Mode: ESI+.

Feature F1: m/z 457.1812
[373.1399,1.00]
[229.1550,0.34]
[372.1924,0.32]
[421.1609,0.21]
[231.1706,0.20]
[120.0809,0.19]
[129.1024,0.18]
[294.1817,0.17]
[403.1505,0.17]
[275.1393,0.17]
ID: Neutral losses: 2 H2O to 421.1609, 3 H2O to 403.1505. Formula: undetermined. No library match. RT = 0.6 min

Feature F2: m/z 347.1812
[281.1500,1.00] = C14H21N2O4+ loss of CH6O3
[182.0451,0.30] = C8H8NO4+
[166.0865,0.28] = C9H12NO2+
[120.0809,0.24]
[136.0620,0.21]
[129.1023,0.19]
[201.1233,0.19] = C9H17N2O3+
[173.1287,0.19] = C8H17N2O2+
[211.1079,0.18] = C10H15N2O3+
[185.1651,0.18] = C10H21N2O+
ID: Tentative composition C15H27N2O7+. This scan alone may not settle the call. Confidence 0.78. RT = 0.7 min

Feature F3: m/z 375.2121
[309.1812,1.00] = C16H25N2O4+ loss of CH6O3
[357.2026,0.35] = C17H29N2O6+ loss of H2O
[339.1919,0.33] = C17H27N2O5+ loss of 2 H2O
[196.1334,0.28] = C11H18NO2+
[230.1391,0.28] = C11H20NO4+
[231.1706,0.22] = C11H23N2O3+
[164.1072,0.15] = C10H14NO+
[196.0970,0.14] = C10H14NO3+
[310.1847,0.12]
[375.2130,0.12] = precursor
ID: Ion C17H31N2O7+, likely [M+H]+ of C17H30N2O7; structure open. Confidence 0.76. RT = 0.7 min

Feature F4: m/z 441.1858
[245.1134,1.00] = C10H17N2O5+
[405.1660,0.83] = C20H25N2O7+ loss of 2 H2O
[357.1451,0.29] = C19H21N2O5+ loss of CH8O4
[406.1694,0.13]
[279.1346,0.10] = C14H19N2O4+
[169.1337,0.10] = C9H17N2O+
[189.0759,0.08] = C8H13O5+
[286.1288,0.07] = C13H20NO6+
[423.1841,0.07]
[349.1505,0.06] = C15H25O9+ loss of C5H4N2
ID: Ion C20H29N2O9+, likely [M+H]+ of C20H28N2O9; structure open. This scan alone may not settle the call. Confidence 0.79. RT = 0.7 min

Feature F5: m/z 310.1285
[310.1288,1.00] = precursor
[292.1029,0.92]
[292.1183,0.80] = C15H18NO5+ loss of H2O
[156.0770,0.64]
[274.0926,0.62]
[264.1234,0.58] = C14H18NO4+ loss of CH2O2
[226.0714,0.50] = C10H12NO5+ loss of C5H8O
[120.0810,0.39]
[166.0865,0.37] = C9H12NO2+
[148.0606,0.34] = C5H10NO4+
ID: Ion C15H20NO6+, likely [M+H]+ of C15H19NO6; structure open. Confidence 0.72. RT = 0.8 min

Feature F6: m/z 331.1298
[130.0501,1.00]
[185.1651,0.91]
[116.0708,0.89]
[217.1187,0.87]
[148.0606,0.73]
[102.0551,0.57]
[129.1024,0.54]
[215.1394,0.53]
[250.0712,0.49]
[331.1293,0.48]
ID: By mass alone: 148.0606 C5H10NO4+, 130.0501 C5H8NO3+, 116.0708 C5H10NO2+, 102.0551 C4H8NO2+. Formula: undetermined. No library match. RT = 0.9 min

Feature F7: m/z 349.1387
[173.1288,1.00]
[201.1236,0.26] = C9H17N2O3+
[210.0765,0.23] = C10H12NO4+
[332.1135,0.19] = C17H18NO6+ loss of NH3
[330.1187,0.18]
[116.0707,0.17] = C5H10NO2+
[188.0709,0.16] = C11H10NO2+
[110.0714,0.15]
[229.0981,0.15] = C13H13N2O2+
[129.1023,0.12]
ID: Composition C17H21N2O6+; not identified further. Confidence 0.93. RT = 1.1 min

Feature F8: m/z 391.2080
[307.1655,1.00] = C16H23N2O4+ loss of CH8O4
[355.1867,0.86] = C17H27N2O6+ loss of 2 H2O
[230.1390,0.22] = C11H20NO4+
[373.1973,0.19] = C17H29N2O7+ loss of H2O
[229.1550,0.18] = C11H21N2O3+
[356.1901,0.12]
[308.1689,0.11]
[337.1761,0.10] = C17H25N2O5+ loss of 3 H2O
[116.0707,0.09] = C5H10NO2+
ID: Tentative composition C17H31N2O8+. Confidence 0.76. RT = 1.3 min

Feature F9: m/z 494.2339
[410.1927,1.00] = C19H28N3O7+ loss of CH8O4
[293.1135,0.47]
[305.1138,0.35]
[422.1928,0.32] = C20H28N3O7+ loss of H8O4
[311.1241,0.29]
[265.1187,0.26] = C13H17N2O4+
[263.1395,0.24] = C14H19N2O3+
[440.2033,0.22] = C20H30N3O8+ loss of 3 H2O
[411.1964,0.14]
[341.1348,0.12]
ID: Tentative composition C20H36N3O11+. Confidence 0.70. RT = 1.3 min.
Ranked candidates for C20H35N3O11 [M+H]+: CC(C)C(NC(=O)C(CC(=O)O)NC(=O)C(NCC(=O)C(O)C(O)C(O)CO)C(C)C)C(=O)O (in silico), p=13%; not listed, p=87%

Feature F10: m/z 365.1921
[245.1500,1.00] = C11H21N2O4+
[281.1500,0.87] = C14H21N2O4+ loss of CH8O4
[128.1072,0.58] = C7H14NO+
[203.1394,0.48] = C9H19N2O3+
[199.1444,0.24] = C10H19N2O2+
[132.1021,0.23] = C6H14NO2+
[280.0747,0.12]
[311.1606,0.12] = C15H23N2O5+ loss of 3 H2O
[329.1716,0.12] = C15H25N2O6+ loss of 2 H2O
[227.1392,0.11] = C11H19N2O3+
ID: Ion C15H29N2O8+, likely [M+H]+ of C15H28N2O8; structure open. Confidence 0.90. RT = 1.4 min

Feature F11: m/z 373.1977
[355.1868,1.00] = C17H27N2O6+ loss of H2O
[307.1656,0.99] = C16H23N2O4+ loss of CH6O3
[199.1806,0.89] = C11H23N2O+
[230.1390,0.85] = C11H20NO4+
[129.1023,0.76]
[116.0707,0.48] = C5H10NO2+
[229.1550,0.39] = C11H21N2O3+
[261.1449,0.31] = C11H21N2O5+
[373.1968,0.26] = precursor
[227.1757,0.25] = C12H23N2O2+
ID: Ion C17H29N2O7+, likely [M+H]+ of C17H28N2O7; structure open. Confidence 0.87. RT = 1.4 min

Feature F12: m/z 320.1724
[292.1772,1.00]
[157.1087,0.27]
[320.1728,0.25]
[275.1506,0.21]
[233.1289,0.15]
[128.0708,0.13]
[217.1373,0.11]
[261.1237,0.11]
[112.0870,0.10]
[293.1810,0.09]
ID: Neutral losses: CO to 292.1772, CH3NO to 275.1506. Tentative formulas, best first: C15H22N5O3+, score 0.55. Top candidate: [M+H]+ of C15H21N5O3. If C15H22N5O3+: assigned ions: 292.1772 C14H22N5O2+, 275.1506 C14H19N4O2+, 261.1237 C14H17N2O3+, 233.1289 C13H17N2O2+, 157.1087 C6H13N4O+, 128.0708 C6H10NO2+, 112.0870 C5H10N3+. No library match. RT = 1.5 min

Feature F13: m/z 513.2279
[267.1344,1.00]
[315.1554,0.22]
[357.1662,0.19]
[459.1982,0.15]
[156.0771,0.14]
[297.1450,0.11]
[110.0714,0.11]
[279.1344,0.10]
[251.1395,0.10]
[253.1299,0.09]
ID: By mass alone: 156.0771 C6H10N3O2+, 110.0714 C5H8N3+. Formula: undetermined. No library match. RT = 1.5 min

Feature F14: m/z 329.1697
[311.1605,1.00] = C15H23N2O5+ loss of H2O
[241.1550,0.86] = C12H21N2O3+ loss of C3H4O3
[239.1758,0.62] = C13H23N2O2+ loss of C2H2O4
[312.1081,0.48]
[132.1021,0.38] = C6H14NO2+
[156.0771,0.36]
[110.0714,0.36]
[152.0709,0.32] = C8H10NO2+
[217.1298,0.26]
[129.1024,0.25]
ID: Ion C15H25N2O6+, likely [M+H]+ of C15H24N2O6; structure open. Confidence 0.81. RT = 1.5 min

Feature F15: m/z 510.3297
[213.1237,1.00] = C10H17N2O3+
[175.1192,0.29] = C6H15N4O2+
[199.1444,0.16] = C10H19N2O2+
[116.0708,0.09] = C5H10NO2+
[189.0760,0.08] = C8H13O5+
[290.1391,0.06] = C16H20NO4+
[401.1826,0.06]
[214.1273,0.06]
[197.1287,0.06] = C10H17N2O2+
[110.0714,0.05] = C5H8N3+
ID: Tentatively CC(C)C(N)C(=O)NC(C(=O)NC(C(=O)N1CCCC1C(=O)N1CCCC1C(=O)O)C(C)C)C(C)C or a related isomer (C25H43N5O6, [M+H]+). Confidence 0.51. RT = 2.2 min.
Ranked candidates for C25H43N5O6 [M+H]+: CC(C)C(N)C(=O)NC(C(=O)NC(C(=O)N1CCCC1C(=O)N1CCCC1C(=O)O)C(C)C)C(C)C, p=27%; not listed, p=73%

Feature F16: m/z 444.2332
[129.1024,1.00]
[444.2345,0.89] = precursor
[267.1344,0.88] = C13H19N2O4+
[295.1294,0.76] = C14H19N2O5+
[277.1187,0.55]
[225.1237,0.35] = C11H17N2O3+
[147.1130,0.34] = C6H15N2O2+
[136.0759,0.33] = C8H10NO+
[311.1602,0.33] = C15H23N2O5+
[178.0865,0.33] = C10H12NO2+
ID: Ion C20H34N3O8+, likely [M+H]+ of C20H33N3O8; structure open. Confidence 0.83. RT = 2.2 min

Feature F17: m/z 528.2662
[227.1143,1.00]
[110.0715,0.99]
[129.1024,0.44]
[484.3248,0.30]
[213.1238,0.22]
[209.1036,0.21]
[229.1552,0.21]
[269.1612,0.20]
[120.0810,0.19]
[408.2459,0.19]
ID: By mass alone: 110.0715 C5H8N3+. Tentative formulas, best first: C23H38N5O9+, score 0.15. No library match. RT = 2.4 min

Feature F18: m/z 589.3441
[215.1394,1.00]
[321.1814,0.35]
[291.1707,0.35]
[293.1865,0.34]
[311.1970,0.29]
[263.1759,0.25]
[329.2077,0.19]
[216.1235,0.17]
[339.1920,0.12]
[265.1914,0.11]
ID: Tentative formulas, best first: C27H49N4O10+, score 0.39. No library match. RT = 2.5 min

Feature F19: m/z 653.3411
[229.1551,1.00] = C11H21N2O3+
[245.1136,0.73] = C10H17N2O5+
[343.1659,0.58] = C19H23N2O4+
[313.1552,0.44] = C18H21N2O3+
[361.1764,0.37] = C19H25N2O5+
[371.1607,0.28] = C20H23N2O5+
[341.1502,0.28] = C19H21N2O4+
[379.1870,0.25] = C19H27N2O6+
[169.1338,0.20] = C9H17N2O+
[280.1184,0.20] = C14H18NO5+
ID: Ion C31H49N4O11+, likely [M+H]+ of C31H48N4O11; structure open. This scan alone may not settle the call. Confidence 0.81. RT = 2.7 min

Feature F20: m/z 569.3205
[407.2658,1.00] = C21H35N4O4+
[533.2982,0.90] = C27H41N4O7+ loss of 2 H2O
[515.2867,0.84] = C27H39N4O6+ loss of 3 H2O
[431.2660,0.82]
[129.1024,0.79]
[497.2766,0.77]
[120.0810,0.73]
[293.1498,0.67] = C15H21N2O4+
[233.1652,0.63] = C14H21N2O+
[147.1130,0.60] = C6H15N2O2+
ID: Ion C27H45N4O9+, likely [M+H]+ of C27H44N4O9; structure open. Confidence 0.87. RT = 2.8 min

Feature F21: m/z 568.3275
[568.3265,1.00] = precursor
[136.0759,0.43] = C8H10NO+
[469.2567,0.27] = C24H33N6O4+ loss of C5H9NO
[551.2986,0.16] = C29H39N6O5+ loss of NH3
[259.1557,0.12] = C14H19N4O+
[323.1966,0.11] = C17H27N2O4+
[120.0810,0.11]
[157.1087,0.09] = C6H13N4O+
[129.1024,0.08]
[110.0715,0.08] = C5H8N3+
ID: Ion C29H42N7O5+, likely [M+H]+ of C29H41N7O5; structure open. Confidence 0.88. RT = 3.0 min.
Ranked candidates for C29H41N7O5 [M+H]+: CC(C)C(NC(=O)C(Cc1ccccc1)NC(=O)C(Cc1ccccc1)NC(=O)C(N)CCCNC(=N)N)C(=O)O (in silico), p=17%; not listed, p=83%

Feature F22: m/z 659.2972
[322.0926,1.00]
[281.1499,0.52] = C14H21N2O4+
[309.1451,0.40] = C15H21N2O5+
[279.1344,0.36] = C14H19N2O4+
[276.0869,0.36]
[297.1271,0.31]
[265.1187,0.29] = C13H17N2O4+
[251.1395,0.28] = C13H19N2O3+
[104.0529,0.20] = C4H10NS+
[317.1709,0.19] = C14H25N2O6+
ID: Tentative composition C29H47N4O11S+. Confidence 0.53. RT = 3.0 min

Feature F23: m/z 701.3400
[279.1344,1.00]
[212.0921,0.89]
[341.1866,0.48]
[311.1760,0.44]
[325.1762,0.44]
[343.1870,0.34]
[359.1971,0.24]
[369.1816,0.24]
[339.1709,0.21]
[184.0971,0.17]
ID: Tentative formulas, best first: C41H47F2N2O6+, score 0.84; C35H49N4O11+, score 0.10. Top candidate: [M+H]+ of C41H46F2N2O6. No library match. RT = 3.1 min

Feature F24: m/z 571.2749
[283.1445,1.00] = C17H19N2O2+
[243.1344,0.73] = C11H19N2O4+
[136.0759,0.52] = C8H10NO+
[120.0809,0.48]
[212.0921,0.28] = C10H14NO4+
[311.1396,0.26] = C18H19N2O3+
[197.1287,0.24] = C10H17N2O2+
[277.1915,0.20] = C16H25N2O2+
[305.1864,0.15] = C17H25N2O3+
[229.1550,0.15] = C11H21N2O3+
ID: Ion C29H39N4O8+, likely [M+H]+ of C29H38N4O8; structure open. This scan alone may not settle the call. Confidence 0.73. RT = 3.2 min

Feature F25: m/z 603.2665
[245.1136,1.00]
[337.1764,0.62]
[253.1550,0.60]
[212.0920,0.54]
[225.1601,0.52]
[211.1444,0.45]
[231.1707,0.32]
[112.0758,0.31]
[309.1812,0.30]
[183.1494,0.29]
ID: By mass alone: 112.0758 C6H10NO+. Tentative formulas, best first: C29H39N4O10+, score 0.12. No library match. RT = 3.5 min

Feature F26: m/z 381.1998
[381.2001,1.00] = precursor
[268.1160,0.52] = C11H19NNaO5+
[267.1683,0.49] = C12H24N2NaO3+
[222.1240,0.12]
[154.0840,0.11] = C6H13NNaO2+
[250.1189,0.10]
[110.0715,0.05]
[250.1053,0.04] = C11H17NNaO4+
[120.0810,0.04]
[223.1446,0.04] = C12H19N2O2+
ID: Ion C17H30N2NaO6+, likely [M+Na]+ of C17H30N2O6; structure open. Likely class: Carboxylic acids and derivatives. This scan alone may not settle the call. Confidence 0.92. RT = 3.9 min.
Ranked candidates for C17H30N2O6 [M+Na]+: CC(C)CC(NC(=O)C(CC(C)C)NC(=O)CCCC(=O)O)C(=O)O (in silico), p=13%; not listed, p=87%

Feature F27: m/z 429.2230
[236.0920,1.00] = C12H14NO4+
[270.1339,0.99] = C13H20NO5+
[298.1290,0.79] = C14H20NO6+
[252.1234,0.61] = C13H18NO4+
[383.2181,0.43] = C19H31N2O6+ loss of CH2O2
[338.2442,0.40]
[281.1500,0.34] = C14H21N2O4+
[365.2076,0.19] = C19H29N2O5+ loss of CH2O2 + H2O
[183.0766,0.18] = C8H11N2O3+
[140.0707,0.18] = C7H10NO2+
ID: Ion C20H33N2O8+, likely [M+H]+ of C20H32N2O8; structure open. Confidence 0.90. RT = 4.0 min

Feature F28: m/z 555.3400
[212.0920,1.00] = C10H14NO4+
[325.1764,0.45] = C16H25N2O5+
[438.2605,0.18] = C22H36N3O6+
[311.1606,0.12] = C15H23N2O5+
[213.0956,0.09]
[228.1232,0.09] = C11H18NO4+
[229.1550,0.09] = C11H21N2O3+
[424.2458,0.08]
[120.0808,0.08]
[136.0758,0.07] = C8H10NO+
ID: Ion C27H47N4O8+, likely [M+H]+ of C27H46N4O8; structure open. Confidence 0.71. RT = 4.5 min

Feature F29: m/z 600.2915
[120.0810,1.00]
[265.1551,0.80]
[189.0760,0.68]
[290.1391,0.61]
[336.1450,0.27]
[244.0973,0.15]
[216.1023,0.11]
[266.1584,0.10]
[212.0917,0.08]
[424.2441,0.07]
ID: Tentative formulas, best first: C31H42N3O9+, score 0.21. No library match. RT = 4.6 min

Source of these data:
MS platform: Q Exactive
Sample: method: C18 reverse phase, positive mode, Q Exactive; run type: medium control; extract: methanol-water (1:1)
Data set: Populus trees 153 microbial isolates
Tags: Populus tree, Plant-microbiome
MassIVE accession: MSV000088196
